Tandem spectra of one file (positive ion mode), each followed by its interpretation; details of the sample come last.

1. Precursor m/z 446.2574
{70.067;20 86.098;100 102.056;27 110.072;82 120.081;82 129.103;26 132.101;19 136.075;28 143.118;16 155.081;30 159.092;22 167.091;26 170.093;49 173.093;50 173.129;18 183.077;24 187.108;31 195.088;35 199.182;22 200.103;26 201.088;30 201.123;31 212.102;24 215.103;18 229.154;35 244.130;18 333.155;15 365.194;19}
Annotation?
Small ions: 173.093 C7H13N2O3+, 159.092 C10H11N2+, 155.081 C7H11N2O2+. Possible markers: 159.092 (tryptophan immonium). tR 3.1 min.

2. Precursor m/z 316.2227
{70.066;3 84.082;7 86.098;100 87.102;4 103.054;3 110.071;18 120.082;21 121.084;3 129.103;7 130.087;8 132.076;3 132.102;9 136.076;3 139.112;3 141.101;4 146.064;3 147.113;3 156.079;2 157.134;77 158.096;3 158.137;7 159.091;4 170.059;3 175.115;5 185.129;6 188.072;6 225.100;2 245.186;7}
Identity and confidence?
Likely formula C15H29N3O4 ([M+H]+, ion C15H30N3O4+). Estimated probability 0.70. tR 3.1 min.

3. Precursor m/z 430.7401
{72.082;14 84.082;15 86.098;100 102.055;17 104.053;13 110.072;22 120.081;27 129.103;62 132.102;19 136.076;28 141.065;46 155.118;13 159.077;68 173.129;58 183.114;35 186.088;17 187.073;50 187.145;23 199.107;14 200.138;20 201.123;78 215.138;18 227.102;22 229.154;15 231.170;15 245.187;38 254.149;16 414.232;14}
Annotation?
Small ions: 173.129 C8H17N2O2+, 159.077 C6H11N2O3+, 132.102 C6H14NO2+. tR 3.1 min.

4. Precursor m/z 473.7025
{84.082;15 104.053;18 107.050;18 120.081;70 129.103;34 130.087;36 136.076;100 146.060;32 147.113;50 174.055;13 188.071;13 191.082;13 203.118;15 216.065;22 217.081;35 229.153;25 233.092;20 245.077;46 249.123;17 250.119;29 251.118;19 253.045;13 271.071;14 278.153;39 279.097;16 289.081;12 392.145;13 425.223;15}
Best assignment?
Small ions: 147.113 C6H15N2O2+, 130.087 C6H12NO2+. tR 3.1 min.

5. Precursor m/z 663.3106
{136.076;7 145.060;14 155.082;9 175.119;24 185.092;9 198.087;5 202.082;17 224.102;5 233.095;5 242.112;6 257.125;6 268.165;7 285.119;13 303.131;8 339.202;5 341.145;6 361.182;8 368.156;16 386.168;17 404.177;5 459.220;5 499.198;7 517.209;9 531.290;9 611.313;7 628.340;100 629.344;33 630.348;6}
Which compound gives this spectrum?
Small ions: 155.082 C7H11N2O2+, 145.060 C5H9N2O3+. tR 3.1 min.

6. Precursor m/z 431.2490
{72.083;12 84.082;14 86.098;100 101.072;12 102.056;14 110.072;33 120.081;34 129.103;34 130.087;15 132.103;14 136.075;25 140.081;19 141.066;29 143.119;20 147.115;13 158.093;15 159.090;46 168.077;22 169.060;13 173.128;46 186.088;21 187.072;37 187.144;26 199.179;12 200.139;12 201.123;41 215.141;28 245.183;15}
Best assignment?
Assigned ions: 201.123 C9H17N2O3+, 187.144 C9H19N2O2+, 187.072 C7H11N2O4+, 173.128 C8H17N2O2+, 141.066 C6H9N2O2+, 110.072 C5H8N3+. Likely formula C19H34N4O7 ([M+H]+, ion C19H35N4O7+). Estimated probability 0.88. tR 3.1 min.

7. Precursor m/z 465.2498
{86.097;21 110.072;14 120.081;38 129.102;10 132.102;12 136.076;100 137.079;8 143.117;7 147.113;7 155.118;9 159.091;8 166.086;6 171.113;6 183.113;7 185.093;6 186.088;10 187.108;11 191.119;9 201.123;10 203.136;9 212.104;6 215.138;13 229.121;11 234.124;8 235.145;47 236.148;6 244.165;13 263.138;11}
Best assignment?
Small ions: 155.118 C8H15N2O+, 132.102 C6H14NO2+, 110.072 C5H8N3+. tR 3.2 min.

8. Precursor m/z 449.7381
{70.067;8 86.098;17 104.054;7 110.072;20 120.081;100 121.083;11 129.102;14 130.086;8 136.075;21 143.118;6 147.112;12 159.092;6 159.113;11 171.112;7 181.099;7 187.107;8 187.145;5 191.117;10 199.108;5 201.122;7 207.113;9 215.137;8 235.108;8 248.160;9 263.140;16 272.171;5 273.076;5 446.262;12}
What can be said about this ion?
Small ions: 159.113 C7H15N2O2+, 130.086 C6H12NO2+, 110.072 C5H8N3+. Possible markers: 110.072 (histidine immonium). tR 3.2 min.

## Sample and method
Sample origin: Mus musculus
Mass spectrometer: impact
Method: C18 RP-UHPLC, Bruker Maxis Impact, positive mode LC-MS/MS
